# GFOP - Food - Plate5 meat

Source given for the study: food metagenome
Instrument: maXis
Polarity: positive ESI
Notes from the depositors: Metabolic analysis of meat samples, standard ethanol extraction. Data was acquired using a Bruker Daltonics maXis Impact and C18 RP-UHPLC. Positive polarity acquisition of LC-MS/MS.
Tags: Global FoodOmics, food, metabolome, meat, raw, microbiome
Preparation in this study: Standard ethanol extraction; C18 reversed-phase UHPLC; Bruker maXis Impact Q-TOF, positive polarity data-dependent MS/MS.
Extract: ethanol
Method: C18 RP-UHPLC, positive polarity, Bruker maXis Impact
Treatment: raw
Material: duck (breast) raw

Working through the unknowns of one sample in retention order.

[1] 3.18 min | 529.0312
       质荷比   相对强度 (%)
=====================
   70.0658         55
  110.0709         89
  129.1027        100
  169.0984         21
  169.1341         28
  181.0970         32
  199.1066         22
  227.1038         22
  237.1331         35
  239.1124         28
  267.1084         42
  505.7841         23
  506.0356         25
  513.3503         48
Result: Small ions: 169.1341 C9H17N2O+, 129.1027 C6H13N2O+, 110.0709 C5H8N3+. Commonly read as 110.0709 (histidine immonium), though other structures fit. Formula: undetermined. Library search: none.

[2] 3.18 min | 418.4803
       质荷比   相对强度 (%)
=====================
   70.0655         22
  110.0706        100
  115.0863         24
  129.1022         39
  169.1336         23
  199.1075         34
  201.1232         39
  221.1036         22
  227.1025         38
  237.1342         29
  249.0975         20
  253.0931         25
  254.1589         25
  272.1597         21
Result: Small ions: 169.1336 C9H17N2O+, 129.1022 C6H13N2O+, 115.0863 C5H11N2O+, 110.0706 C5H8N3+, 70.0655 C4H8N+. Commonly read as 110.0706 (histidine immonium), 70.0655 (proline immonium), though other structures fit. Formula: undetermined. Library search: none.

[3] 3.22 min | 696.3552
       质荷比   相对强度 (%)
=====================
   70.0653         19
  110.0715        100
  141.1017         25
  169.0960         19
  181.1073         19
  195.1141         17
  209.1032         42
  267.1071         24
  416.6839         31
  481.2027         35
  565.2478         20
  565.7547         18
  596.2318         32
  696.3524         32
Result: Small ions: 110.0715 C5H8N3+, 70.0653 C4H8N+. Commonly read as 110.0715 (histidine immonium), 70.0653 (proline immonium), though other structures fit. Formula: undetermined. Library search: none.

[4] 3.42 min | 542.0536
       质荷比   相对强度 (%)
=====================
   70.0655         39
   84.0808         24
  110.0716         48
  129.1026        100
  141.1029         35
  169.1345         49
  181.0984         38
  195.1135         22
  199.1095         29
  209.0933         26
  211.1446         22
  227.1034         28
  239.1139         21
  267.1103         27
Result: Small ions: 129.1026 C6H13N2O+, 110.0716 C5H8N3+, 84.0808 C5H10N+, 70.0655 C4H8N+. Commonly read as 110.0716 (histidine immonium), 84.0808 (lysine or pipecolate immonium), 70.0655 (proline immonium), though other structures fit. Formula: undetermined. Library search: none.

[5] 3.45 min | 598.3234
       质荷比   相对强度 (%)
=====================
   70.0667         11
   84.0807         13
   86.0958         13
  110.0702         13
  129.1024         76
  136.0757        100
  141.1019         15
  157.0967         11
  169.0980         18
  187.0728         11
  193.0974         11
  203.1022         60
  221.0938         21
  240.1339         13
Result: Small ions: 141.1019 C7H13N2O+, 136.0757 C8H10NO+, 129.1024 C6H13N2O+, 86.0958 C5H12N+, 84.0807 C5H10N+. Commonly read as 136.0757 (tyrosine immonium), though other structures fit. Formula: undetermined. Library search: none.

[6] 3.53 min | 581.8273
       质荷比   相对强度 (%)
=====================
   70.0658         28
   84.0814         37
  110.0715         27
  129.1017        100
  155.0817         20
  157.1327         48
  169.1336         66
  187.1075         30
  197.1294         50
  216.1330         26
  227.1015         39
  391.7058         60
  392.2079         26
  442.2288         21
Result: Small ions: 169.1336 C9H17N2O+, 155.0817 C7H11N2O2+, 110.0715 C5H8N3+. Commonly read as 110.0715 (histidine immonium), though other structures fit. Formula: undetermined. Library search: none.

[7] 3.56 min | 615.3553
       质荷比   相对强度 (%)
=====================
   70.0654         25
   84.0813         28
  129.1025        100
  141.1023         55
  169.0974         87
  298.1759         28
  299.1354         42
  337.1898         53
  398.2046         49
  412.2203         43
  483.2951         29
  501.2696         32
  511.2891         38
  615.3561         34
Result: Small ions: 169.0974 C8H13N2O2+, 141.1023 C7H13N2O+, 129.1025 C6H13N2O+, 84.0813 C5H10N+, 70.0654 C4H8N+. Commonly read as 84.0813 (lysine or pipecolate immonium), 70.0654 (proline immonium), though other structures fit. Formula: undetermined. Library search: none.

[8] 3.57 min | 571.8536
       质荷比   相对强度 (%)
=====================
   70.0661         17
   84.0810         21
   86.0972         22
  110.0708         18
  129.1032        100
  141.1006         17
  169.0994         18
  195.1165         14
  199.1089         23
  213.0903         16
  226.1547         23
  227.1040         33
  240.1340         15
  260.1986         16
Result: Small ions: 110.0708 C5H8N3+, 84.0810 C5H10N+. Commonly read as 110.0708 (histidine immonium), 84.0810 (lysine or pipecolate immonium), though other structures fit. Formula: undetermined. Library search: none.

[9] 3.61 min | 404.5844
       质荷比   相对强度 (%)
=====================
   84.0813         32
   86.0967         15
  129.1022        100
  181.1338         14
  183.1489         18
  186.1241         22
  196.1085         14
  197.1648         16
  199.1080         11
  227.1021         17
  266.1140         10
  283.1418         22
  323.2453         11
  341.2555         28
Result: Small ions: 129.1022 C6H13N2O+, 86.0967 C5H12N+, 84.0813 C5H10N+. Commonly read as 84.0813 (lysine or pipecolate immonium), though other structures fit. Formula: undetermined. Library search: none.

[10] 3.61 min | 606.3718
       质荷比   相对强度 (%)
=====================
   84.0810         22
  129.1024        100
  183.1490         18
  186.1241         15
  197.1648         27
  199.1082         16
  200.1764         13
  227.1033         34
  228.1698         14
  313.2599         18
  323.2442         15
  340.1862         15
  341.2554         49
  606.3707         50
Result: Small ions: 129.1024 C6H13N2O+, 84.0810 C5H10N+. Commonly read as 84.0810 (lysine or pipecolate immonium), though other structures fit. Formula: undetermined. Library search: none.

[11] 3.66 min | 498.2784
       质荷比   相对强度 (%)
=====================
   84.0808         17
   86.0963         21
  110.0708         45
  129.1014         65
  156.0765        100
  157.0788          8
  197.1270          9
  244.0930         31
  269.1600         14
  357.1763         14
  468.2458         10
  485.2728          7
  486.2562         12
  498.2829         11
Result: Small ions: 156.0765 C6H10N3O2+, 110.0708 C5H8N3+, 86.0963 C5H12N+, 84.0808 C5H10N+. Commonly read as 110.0708 (histidine immonium), 86.0963 (leucine or isoleucine immonium), 84.0808 (lysine or pipecolate immonium), though other structures fit. Formula: undetermined. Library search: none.

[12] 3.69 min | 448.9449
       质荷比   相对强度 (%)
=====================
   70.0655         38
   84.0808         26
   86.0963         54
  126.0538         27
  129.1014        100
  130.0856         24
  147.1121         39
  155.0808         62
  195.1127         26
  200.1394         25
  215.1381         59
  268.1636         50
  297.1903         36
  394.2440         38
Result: Small ions: 147.1121 C6H15N2O2+, 86.0963 C5H12N+, 84.0808 C5H10N+, 70.0655 C4H8N+. Commonly read as 86.0963 (leucine or isoleucine immonium), 84.0808 (lysine or pipecolate immonium), 70.0655 (proline immonium), though other structures fit. Formula: undetermined. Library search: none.

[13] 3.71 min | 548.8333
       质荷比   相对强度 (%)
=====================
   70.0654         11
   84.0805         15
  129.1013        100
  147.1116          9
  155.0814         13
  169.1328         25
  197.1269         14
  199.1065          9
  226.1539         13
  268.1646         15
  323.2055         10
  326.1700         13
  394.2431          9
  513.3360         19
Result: Small ions: 155.0814 C7H11N2O2+, 84.0805 C5H10N+, 70.0654 C4H8N+. Formula: undetermined. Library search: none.

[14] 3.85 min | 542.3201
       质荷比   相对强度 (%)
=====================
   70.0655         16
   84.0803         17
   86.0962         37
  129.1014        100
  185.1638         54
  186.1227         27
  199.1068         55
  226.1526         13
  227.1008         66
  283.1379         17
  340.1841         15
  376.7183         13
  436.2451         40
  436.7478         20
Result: Small ions: 86.0962 C5H12N+, 84.0803 C5H10N+, 70.0655 C4H8N+. Commonly read as 86.0962 (leucine or isoleucine immonium), 84.0803 (lysine or pipecolate immonium), 70.0655 (proline immonium), though other structures fit. Formula: undetermined. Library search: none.

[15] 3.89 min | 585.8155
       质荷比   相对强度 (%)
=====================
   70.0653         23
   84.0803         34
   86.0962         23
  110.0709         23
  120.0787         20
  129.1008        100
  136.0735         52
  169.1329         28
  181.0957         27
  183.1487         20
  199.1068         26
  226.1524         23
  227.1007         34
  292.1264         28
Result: Small ions: 110.0709 C5H8N3+, 86.0962 C5H12N+, 84.0803 C5H10N+, 70.0653 C4H8N+. Commonly read as 110.0709 (histidine immonium), 86.0962 (leucine or isoleucine immonium), 84.0803 (lysine or pipecolate immonium), though other structures fit. Formula: undetermined. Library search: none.

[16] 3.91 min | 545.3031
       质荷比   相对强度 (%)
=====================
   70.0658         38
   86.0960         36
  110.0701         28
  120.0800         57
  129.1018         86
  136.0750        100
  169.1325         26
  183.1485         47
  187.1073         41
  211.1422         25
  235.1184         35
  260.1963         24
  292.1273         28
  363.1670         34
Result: Small ions: 86.0960 C5H12N+. Commonly read as 86.0960 (leucine or isoleucine immonium), though other structures fit. Formula: undetermined. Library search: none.

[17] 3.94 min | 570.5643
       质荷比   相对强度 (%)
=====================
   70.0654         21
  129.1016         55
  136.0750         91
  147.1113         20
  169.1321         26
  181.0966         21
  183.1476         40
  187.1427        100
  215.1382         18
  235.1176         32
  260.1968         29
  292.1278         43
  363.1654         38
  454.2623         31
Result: Small ions: 70.0654 C4H8N+. Commonly read as 70.0654 (proline immonium), though other structures fit. Formula: undetermined. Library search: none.

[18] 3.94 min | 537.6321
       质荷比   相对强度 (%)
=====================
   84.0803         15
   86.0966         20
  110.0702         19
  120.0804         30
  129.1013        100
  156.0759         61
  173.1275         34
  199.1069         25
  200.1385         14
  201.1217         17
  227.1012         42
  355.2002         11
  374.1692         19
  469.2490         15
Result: Small ions: 120.0804 C8H10N+, 86.0966 C5H12N+, 84.0803 C5H10N+. Commonly read as 120.0804 (phenylalanine immonium), 86.0966 (leucine or isoleucine immonium), though other structures fit. Formula: undetermined. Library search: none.

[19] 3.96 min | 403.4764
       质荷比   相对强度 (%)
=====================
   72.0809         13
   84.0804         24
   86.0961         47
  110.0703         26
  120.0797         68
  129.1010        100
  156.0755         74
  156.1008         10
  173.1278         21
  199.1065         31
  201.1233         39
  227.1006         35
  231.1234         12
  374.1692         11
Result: Small ions: 86.0961 C5H12N+, 84.0804 C5H10N+, 72.0809 C4H10N+. Commonly read as 86.0961 (leucine or isoleucine immonium), 84.0804 (lysine or pipecolate immonium), though other structures fit. Formula: undetermined. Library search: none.

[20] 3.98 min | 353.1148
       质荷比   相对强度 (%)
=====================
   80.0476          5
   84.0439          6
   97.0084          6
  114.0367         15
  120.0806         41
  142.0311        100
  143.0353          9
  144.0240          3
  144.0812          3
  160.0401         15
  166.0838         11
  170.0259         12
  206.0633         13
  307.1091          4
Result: Small ions: 120.0806 C8H10N+, 84.0439 C4H6NO+. Commonly read as 120.0806 (phenylalanine immonium), though other structures fit. Formula: undetermined. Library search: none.

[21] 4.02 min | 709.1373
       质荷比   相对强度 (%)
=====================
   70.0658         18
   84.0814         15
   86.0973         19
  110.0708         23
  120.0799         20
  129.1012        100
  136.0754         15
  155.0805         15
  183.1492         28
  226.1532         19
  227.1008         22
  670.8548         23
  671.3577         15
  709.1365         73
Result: Small ions: 136.0754 C8H10NO+, 110.0708 C5H8N3+, 84.0814 C5H10N+. Commonly read as 136.0754 (tyrosine immonium), 110.0708 (histidine immonium), though other structures fit. Formula: undetermined. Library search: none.

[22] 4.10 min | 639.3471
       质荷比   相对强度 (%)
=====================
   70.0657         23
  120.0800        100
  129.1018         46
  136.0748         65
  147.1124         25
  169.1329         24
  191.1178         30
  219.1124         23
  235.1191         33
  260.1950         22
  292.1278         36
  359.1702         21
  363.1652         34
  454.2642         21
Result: Small ions: 147.1124 C6H15N2O2+, 70.0657 C4H8N+. Commonly read as 70.0657 (proline immonium), though other structures fit. Formula: undetermined. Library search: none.

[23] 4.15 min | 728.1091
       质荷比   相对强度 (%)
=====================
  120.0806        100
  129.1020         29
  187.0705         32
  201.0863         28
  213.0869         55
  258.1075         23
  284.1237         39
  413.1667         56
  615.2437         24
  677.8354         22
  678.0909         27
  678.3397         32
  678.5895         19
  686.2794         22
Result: Small ions: 129.1020 C6H13N2O+, 120.0806 C8H10N+. Commonly read as 120.0806 (phenylalanine immonium), though other structures fit. Formula: undetermined. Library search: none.

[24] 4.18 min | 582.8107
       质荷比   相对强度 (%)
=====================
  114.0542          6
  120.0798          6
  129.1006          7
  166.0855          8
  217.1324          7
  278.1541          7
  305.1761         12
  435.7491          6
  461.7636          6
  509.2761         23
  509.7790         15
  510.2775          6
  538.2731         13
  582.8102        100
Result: Formula: undetermined. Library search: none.

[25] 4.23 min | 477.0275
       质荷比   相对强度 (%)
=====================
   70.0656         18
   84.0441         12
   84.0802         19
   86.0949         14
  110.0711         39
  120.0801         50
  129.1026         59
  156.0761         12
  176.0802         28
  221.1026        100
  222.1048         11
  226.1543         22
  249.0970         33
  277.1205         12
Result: Small ions: 156.0761 C6H10N3O2+, 129.1026 C6H13N2O+, 110.0711 C5H8N3+, 84.0802 C5H10N+, 84.0441 C4H6NO+, 70.0656 C4H8N+. Commonly read as 110.0711 (histidine immonium), 84.0802 (lysine or pipecolate immonium), 70.0656 (proline immonium), though other structures fit. Formula: undetermined. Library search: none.

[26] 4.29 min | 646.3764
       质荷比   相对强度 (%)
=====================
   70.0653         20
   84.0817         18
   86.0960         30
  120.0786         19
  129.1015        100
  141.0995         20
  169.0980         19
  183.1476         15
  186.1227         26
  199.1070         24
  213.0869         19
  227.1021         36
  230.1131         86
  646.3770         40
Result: Small ions: 86.0960 C5H12N+, 70.0653 C4H8N+. Commonly read as 86.0960 (leucine or isoleucine immonium), 70.0653 (proline immonium), though other structures fit. Formula: undetermined. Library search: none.

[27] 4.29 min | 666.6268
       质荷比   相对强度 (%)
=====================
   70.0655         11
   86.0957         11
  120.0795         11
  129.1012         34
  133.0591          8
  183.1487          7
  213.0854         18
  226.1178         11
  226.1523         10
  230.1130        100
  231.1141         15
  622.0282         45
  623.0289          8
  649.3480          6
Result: Small ions: 70.0655 C4H8N+. Formula: undetermined. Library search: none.

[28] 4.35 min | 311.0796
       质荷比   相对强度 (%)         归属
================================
   92.0487         17 C6H6N+ (piece *c1ccc(N)cc1)
  108.0442         26  C6H6NO+
  127.0490          3
  141.0513          5
  154.0608          9 C6H8N3O2+ (piece *Nc1cc(OC)nc(OC)n1)
  155.0688          8
  156.0108         40 C6H6NO2S+ (piece *S(=O)(=O)c1ccc(N)cc1)
  156.0758        100 C6H10N3O2+ (piece *Nc1cc(OC)nc(OC)n1)
  157.0796          7
  173.0576          8
  218.0219          9
  230.0780          5
  245.1025         17 C12H13N4O2+
  311.0800         27 C12H15N4O4S+ precursor
Result: [M+H]+ of C12H14N4O4S, probably Sulfadimethoxine, COc1cc(NS(=O)(=O)c2ccc(N)cc2)nc(OC)n1. Confidence 0.79.
Ranked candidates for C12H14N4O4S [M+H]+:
Sulfadimethoxine, COc1cc(NS(=O)(=O)c2ccc(N)cc2)nc(OC)n1, p=0.79
sulphamoprine, COc1cc(OC)nc(NS(=O)(=O)c2ccc(N)cc2)n1, p=0.09
Sulfadoxine, COc1ncnc(NS(=O)(=O)c2ccc(N)cc2)c1OC, p=0.05
not listed, p=0.07

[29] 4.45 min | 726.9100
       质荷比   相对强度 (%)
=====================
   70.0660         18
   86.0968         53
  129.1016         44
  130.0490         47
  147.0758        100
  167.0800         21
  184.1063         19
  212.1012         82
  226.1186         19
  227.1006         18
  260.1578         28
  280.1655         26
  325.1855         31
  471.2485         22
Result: Small ions: 147.0758 C5H11N2O3+, 86.0968 C5H12N+. Commonly read as 86.0968 (leucine or isoleucine immonium), though other structures fit. Formula: undetermined. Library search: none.
